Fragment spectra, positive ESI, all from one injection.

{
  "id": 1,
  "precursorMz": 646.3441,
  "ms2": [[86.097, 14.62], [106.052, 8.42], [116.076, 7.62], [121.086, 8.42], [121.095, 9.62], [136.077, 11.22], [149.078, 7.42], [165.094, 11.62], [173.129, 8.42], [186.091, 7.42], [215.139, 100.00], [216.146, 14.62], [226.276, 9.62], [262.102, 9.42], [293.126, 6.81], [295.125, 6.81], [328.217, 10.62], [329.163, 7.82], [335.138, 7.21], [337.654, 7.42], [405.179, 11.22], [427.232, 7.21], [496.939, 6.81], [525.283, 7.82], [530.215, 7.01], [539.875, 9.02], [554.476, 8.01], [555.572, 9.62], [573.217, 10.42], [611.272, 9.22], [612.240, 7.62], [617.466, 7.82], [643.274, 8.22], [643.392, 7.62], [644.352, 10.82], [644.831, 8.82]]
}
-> Low-mass fragments fit 121.086 C5H13O3+, 86.097 C5H12N+. No confident formula. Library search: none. It comes off at 4.9 min.

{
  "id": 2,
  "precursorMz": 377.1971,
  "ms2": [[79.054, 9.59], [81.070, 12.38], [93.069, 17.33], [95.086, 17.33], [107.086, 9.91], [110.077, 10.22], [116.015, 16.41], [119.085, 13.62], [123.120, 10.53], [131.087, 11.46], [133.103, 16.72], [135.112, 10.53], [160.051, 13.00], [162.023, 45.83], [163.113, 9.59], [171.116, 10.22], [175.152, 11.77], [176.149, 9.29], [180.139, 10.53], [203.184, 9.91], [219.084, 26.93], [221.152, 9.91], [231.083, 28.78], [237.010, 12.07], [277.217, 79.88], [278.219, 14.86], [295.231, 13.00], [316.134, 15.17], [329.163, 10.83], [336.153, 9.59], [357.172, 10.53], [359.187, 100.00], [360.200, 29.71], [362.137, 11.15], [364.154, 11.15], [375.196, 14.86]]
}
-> [M+H]+ of C21H29ClN2O2; best candidate, uncertain: CNCC(O)c1ccc(Cl)c(C(=O)NCC23CC4CC(CC(C4)C2)C3)c1. This scan alone may not settle the call. Estimated probability 0.55. It comes off at 4.9 min.
Candidates for C21H29ClN2O2 [M+H]+, with the chance of each: CNCC(O)c1ccc(Cl)c(C(=O)NCC23CC4CC(CC(C4)C2)C3)c1 (0.55) | none of these (0.45)
Assigned peaks: 359.187: C21H28ClN2O+ loss of H2O | 277.217: C18H29O2+ loss of C3HClN2 | 221.152: C14H21O2+ loss of C7H9ClN2 | 180.139: C11H18NO+ loss of C10H12ClNO | 171.116: C13H15+ | 163.113: C11H15O+ | 160.051: C7H11ClNO+ | 135.112: C5H15N2O2+ | 131.087: C10H11+ | 119.085: C9H11+ | 107.086: C8H11+ | 95.086: C7H11+ | 93.069: C7H9+ | 81.070: C6H9+ | 79.054: C6H7+

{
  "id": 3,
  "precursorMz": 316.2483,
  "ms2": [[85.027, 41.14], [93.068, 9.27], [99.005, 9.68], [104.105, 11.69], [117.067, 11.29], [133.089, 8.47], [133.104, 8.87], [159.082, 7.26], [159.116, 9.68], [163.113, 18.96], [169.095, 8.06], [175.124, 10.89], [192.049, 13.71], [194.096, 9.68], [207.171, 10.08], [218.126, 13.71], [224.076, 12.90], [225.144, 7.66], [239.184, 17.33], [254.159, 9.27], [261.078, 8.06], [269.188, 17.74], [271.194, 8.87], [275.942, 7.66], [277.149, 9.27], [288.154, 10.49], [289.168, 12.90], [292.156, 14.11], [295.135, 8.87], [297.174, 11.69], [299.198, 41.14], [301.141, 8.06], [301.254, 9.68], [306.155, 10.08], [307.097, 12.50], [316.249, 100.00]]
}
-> Ion formula probably C17H34NO4+. Much of the strong signal is not assigned to this ion. It comes off at 5.2 min.

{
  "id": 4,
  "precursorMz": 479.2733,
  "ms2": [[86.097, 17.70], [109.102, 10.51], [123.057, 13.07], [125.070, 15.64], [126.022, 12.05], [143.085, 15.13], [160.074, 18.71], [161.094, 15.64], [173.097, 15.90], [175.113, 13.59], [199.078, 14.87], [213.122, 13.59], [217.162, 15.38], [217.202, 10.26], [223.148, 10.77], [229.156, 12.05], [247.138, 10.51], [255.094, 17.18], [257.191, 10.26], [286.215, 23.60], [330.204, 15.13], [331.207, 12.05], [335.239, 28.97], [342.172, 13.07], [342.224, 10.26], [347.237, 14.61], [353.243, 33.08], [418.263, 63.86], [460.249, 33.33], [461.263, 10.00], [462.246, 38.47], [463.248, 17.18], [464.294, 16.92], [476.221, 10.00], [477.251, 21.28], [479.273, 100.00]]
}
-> Precursor loses NH3 to 462.246, H2O to 461.263. Low-mass fragments fit 109.102 C8H13+, 86.097 C5H12N+. Formula candidates: C20H39N4O9+ 0.15. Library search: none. It comes off at 5.3 min.

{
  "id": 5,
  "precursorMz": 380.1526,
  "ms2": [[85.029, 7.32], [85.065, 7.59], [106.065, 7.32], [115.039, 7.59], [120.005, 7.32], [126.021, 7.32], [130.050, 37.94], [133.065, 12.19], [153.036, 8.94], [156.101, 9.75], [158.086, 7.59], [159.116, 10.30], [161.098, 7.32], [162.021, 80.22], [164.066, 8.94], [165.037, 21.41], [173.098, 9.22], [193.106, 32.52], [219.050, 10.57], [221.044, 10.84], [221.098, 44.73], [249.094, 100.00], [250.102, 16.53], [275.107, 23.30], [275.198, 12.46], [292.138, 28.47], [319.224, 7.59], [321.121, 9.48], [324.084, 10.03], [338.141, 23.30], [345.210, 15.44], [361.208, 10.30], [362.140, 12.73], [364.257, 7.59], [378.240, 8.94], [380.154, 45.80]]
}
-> Precursor loses H2O to 362.140, C2H2O to 338.141. Formula candidates: C19H26NO5S+ 0.70. The first would be C19H25NO5S as [M+H]+. If C19H26NO5S+: fragments: 362.140 C19H24NO4S+, 338.141 C17H24NO4S+, 292.138 C16H22NO2S+, 249.094 C14H17O2S+, 221.044 C11H9O5+, 173.098 C9H17OS+, 165.037 C9H9OS+, 162.021 C5H8NO3S+, 161.098 C8H17OS+, 159.116 C12H15+, 156.101 C8H14NO2+, 153.036 C8H9OS+, 133.065 C9H9O+, 130.050 C5H8NO3+, 126.021 C2H8NO3S+, 115.039 C5H7O3+, 106.065 C7H8N+, 85.065 C5H9O+, 85.029 C4H5O2+. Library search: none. It comes off at 5.7 min.

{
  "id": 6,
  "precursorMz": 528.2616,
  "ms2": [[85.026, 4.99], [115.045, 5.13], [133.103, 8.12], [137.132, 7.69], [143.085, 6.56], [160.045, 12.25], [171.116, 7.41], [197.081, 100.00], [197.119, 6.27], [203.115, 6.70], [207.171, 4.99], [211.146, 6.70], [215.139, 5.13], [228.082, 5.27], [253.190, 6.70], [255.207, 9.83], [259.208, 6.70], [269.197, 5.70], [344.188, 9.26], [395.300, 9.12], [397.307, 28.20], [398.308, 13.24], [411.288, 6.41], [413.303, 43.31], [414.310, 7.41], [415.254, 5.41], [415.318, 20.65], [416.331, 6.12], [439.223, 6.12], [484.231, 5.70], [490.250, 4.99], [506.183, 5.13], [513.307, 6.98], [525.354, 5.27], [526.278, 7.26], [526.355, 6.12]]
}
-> Ion formula probably C22H42NO13+. The call may need more than this one scan. It comes off at 5.7 min.

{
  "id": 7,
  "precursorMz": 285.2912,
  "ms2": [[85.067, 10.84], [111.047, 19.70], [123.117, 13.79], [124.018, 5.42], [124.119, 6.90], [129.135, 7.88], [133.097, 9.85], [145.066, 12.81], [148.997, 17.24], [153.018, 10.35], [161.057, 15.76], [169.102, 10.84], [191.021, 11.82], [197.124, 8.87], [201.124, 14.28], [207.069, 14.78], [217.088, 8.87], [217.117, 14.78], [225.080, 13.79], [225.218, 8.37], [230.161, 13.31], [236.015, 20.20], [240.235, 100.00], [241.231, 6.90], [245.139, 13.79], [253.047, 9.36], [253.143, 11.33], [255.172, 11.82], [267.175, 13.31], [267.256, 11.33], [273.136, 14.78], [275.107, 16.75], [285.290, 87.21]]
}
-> Ion formula probably C17H37N2O+. This scan alone may not settle the call. Much of the strong signal is not assigned to this ion. It comes off at 5.7 min.

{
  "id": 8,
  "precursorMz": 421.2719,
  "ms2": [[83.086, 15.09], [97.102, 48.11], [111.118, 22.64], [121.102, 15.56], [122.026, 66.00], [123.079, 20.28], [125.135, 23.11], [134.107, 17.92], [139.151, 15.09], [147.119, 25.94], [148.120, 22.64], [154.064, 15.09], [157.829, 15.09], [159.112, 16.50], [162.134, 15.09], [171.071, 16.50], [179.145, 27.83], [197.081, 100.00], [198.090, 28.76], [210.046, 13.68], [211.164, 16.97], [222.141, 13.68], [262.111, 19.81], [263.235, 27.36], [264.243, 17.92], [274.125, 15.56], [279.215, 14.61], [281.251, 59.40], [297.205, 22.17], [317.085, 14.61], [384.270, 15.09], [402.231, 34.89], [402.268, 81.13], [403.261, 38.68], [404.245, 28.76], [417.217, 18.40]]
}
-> Ion formula probably C26H38NaO3+. Another ion of the same compound would help confirm this. It comes off at 5.8 min.

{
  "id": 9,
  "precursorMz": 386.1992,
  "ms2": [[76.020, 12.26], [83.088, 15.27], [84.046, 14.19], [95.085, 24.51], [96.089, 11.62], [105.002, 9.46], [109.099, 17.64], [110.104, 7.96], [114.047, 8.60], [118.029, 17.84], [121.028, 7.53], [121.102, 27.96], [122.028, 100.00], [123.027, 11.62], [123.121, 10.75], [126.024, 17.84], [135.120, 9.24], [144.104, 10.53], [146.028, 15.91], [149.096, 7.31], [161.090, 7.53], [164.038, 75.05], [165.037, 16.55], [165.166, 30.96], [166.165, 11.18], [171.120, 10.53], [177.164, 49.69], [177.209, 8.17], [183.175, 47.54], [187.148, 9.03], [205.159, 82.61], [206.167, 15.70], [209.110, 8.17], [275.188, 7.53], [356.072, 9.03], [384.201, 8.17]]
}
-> Ion formula probably C19H32NO5S+. Estimated probability 0.60. It comes off at 5.8 min.
Assigned peaks: 205.159: C14H21O+ loss of C5H11NO4S | 187.148: C14H19+ loss of C5H13NO5S | 183.175: C12H23O+ | 177.164: C13H21+ | 171.120: C10H19S+ | 165.037: C9H9OS+ | 164.038: C5H10NO3S+ | 149.096: C10H13O+ | 146.028: C5H8NO2S+ | 122.028: C3H8NO2S+ | 121.102: C9H13+ | 121.028: C7H5O2+ | 118.029: C7H4NO+ | 109.099: C8H13+ | 105.002: C3H5O2S+ | 95.085: C7H11+ | 76.020: C2H6NS+

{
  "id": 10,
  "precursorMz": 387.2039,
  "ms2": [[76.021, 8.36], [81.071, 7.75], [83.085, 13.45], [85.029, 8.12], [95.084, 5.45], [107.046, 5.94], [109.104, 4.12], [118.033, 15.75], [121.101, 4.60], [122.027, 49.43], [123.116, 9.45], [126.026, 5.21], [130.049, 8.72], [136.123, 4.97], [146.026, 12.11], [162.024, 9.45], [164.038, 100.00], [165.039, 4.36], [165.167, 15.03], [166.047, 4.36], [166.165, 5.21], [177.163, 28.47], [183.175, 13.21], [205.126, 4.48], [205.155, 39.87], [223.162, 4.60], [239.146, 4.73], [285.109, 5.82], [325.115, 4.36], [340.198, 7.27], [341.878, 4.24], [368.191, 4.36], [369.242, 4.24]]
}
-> C19H32NO5S+; most likely C19H31NO5S as [M+H]+. No structure assigned. What was isolated is the M+1 isotope of that ion. Estimated probability 0.74. It comes off at 5.9 min.

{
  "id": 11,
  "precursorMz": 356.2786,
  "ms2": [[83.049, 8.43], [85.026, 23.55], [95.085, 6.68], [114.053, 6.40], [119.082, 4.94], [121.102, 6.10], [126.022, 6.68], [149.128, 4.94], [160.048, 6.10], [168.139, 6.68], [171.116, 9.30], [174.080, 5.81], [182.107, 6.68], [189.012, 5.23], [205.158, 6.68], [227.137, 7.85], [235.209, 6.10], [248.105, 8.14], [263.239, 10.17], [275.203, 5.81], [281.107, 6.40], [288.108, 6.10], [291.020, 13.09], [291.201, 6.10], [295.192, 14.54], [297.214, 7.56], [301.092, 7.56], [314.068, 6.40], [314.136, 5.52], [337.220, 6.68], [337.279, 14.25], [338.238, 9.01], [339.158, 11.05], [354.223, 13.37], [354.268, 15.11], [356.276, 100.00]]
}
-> Ion formula C20H38NO4+; adduct and structure open. This scan alone may not settle the call. It comes off at 6.1 min.

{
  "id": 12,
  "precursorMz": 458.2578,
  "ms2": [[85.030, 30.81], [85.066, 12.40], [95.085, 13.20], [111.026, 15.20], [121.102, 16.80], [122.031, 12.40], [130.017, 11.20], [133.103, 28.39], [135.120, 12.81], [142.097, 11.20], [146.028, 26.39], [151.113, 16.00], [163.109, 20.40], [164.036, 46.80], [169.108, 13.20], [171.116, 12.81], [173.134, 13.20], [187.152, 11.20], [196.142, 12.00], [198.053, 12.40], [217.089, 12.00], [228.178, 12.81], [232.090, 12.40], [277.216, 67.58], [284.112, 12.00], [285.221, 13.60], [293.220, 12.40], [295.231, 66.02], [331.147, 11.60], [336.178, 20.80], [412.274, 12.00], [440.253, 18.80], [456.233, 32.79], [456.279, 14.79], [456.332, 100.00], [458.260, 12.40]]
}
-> Ion formula probably C23H40NO6S+. Estimated probability 0.65. It comes off at 6.2 min.
Assigned peaks: 458.260: C23H40NO6S+ (precursor) | 336.178: C18H26NO5+ loss of C5H14OS | 285.221: C20H29O+ loss of C3H11NO5S | 284.112: C13H18NO6+ loss of C10H22S | 277.216: C18H29O2+ loss of C5H11NO4S | 228.178: C13H26NS+ | 217.089: C10H17O3S+ | 187.152: C11H23S+ | 173.134: C10H21S+ | 171.116: C13H15+ | 164.036: C5H10NO3S+ | 151.113: C10H15O+ | 146.028: C5H8NO2S+ | 133.103: C7H17S+ | 121.102: C9H13+ | 111.026: C6H7S+ | 95.085: C7H11+ | 85.066: C5H9O+ | 85.030: C4H5O2+

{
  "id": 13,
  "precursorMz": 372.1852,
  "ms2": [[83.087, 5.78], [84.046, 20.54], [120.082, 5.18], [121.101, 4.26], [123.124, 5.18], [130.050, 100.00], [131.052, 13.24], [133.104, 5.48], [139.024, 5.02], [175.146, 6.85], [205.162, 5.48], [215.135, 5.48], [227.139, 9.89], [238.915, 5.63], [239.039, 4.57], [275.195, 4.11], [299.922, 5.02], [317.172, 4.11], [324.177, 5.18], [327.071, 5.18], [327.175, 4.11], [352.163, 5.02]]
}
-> Low-mass fragments fit 84.046 C4H6NO+, 83.087 C6H11+. No confident formula. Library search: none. It comes off at 6.2 min.

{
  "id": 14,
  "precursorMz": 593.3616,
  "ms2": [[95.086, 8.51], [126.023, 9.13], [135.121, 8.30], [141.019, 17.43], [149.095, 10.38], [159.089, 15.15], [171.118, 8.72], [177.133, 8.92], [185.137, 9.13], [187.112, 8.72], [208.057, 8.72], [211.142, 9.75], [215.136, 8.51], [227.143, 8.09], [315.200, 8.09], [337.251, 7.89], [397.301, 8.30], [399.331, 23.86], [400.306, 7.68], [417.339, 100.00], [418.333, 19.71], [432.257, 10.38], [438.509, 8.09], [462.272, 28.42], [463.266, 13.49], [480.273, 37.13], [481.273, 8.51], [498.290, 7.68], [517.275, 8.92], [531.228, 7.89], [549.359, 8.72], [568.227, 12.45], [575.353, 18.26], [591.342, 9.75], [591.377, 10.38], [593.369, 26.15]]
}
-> Precursor loses H2O to 575.353. Low-mass fragments fit 95.086 C7H11+. No confident formula. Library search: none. It comes off at 6.3 min.

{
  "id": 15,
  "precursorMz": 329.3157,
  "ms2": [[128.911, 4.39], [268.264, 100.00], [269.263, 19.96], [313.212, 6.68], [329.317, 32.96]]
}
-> Ion formula probably C19H41N2O2+. Another ion of the same compound would help confirm this. Estimated probability 0.72. It comes off at 6.7 min.
Assigned peaks: 329.317: C19H41N2O2+ (precursor) | 268.264: C17H34NO+ loss of C2H7NO

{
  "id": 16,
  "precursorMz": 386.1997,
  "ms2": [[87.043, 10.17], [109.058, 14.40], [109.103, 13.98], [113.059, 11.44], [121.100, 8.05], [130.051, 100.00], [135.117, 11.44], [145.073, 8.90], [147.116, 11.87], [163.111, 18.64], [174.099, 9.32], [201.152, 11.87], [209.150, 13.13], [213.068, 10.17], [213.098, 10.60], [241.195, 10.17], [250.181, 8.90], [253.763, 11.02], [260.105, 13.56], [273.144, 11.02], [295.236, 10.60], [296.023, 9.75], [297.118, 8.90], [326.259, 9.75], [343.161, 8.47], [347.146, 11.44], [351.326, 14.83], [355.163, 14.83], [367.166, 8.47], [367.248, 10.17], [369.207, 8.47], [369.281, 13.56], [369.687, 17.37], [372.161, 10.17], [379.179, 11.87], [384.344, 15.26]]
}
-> Ion formula probably C19H32NO5S+. This scan alone may not settle the call. It comes off at 6.8 min.

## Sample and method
Organism or sample type: Mus musculus
MS platform: maXis
Preparation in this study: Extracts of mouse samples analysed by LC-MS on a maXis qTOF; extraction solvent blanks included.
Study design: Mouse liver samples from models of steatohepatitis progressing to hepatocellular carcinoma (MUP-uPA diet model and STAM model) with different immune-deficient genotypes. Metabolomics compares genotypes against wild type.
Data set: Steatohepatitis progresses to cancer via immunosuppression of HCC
